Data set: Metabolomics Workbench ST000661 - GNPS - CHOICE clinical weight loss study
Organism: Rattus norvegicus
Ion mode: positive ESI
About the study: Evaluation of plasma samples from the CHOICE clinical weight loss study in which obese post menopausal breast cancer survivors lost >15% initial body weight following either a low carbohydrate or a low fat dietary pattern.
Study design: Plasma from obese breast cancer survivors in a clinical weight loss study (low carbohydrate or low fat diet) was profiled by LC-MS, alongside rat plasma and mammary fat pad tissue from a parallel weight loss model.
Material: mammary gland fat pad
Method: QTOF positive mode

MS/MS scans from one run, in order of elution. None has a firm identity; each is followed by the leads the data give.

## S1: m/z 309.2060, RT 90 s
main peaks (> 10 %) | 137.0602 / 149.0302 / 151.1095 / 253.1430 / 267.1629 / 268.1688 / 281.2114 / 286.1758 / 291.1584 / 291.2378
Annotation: Losses from the precursor: CO to 281.2114, C4H8 to 253.1430. Formula candidates: C18H29O4+, score 0.57. The first would be C18H28O4 as [M+H]+. If C18H29O4+: fragment formulas: 281.2114 C17H29O3+, 253.1430 C14H21O4+, 137.0602 C8H9O2+. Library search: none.

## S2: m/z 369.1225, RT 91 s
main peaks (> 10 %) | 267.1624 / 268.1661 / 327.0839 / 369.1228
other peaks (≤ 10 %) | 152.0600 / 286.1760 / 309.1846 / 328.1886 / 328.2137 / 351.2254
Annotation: Tentative composition C21H22O4P+. A better scan would help confirm this. Some main peaks are unassigned, so the spectrum may be mixed.

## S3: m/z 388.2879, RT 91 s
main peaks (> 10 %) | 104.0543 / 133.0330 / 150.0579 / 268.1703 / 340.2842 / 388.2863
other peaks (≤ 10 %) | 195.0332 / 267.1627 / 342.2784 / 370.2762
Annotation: Losses from the precursor: H2O to 370.2762, CH4S to 340.2842. Formula candidates: C21H42NO3S+, score 0.85. The first would be C21H41NO3S as [M+H]+. If C21H42NO3S+: peaks explained: 370.2762 C21H40NO2S+, 340.2842 C20H38NO3+, 150.0579 C5H12NO2S+, 133.0330 C5H9O2S+. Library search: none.
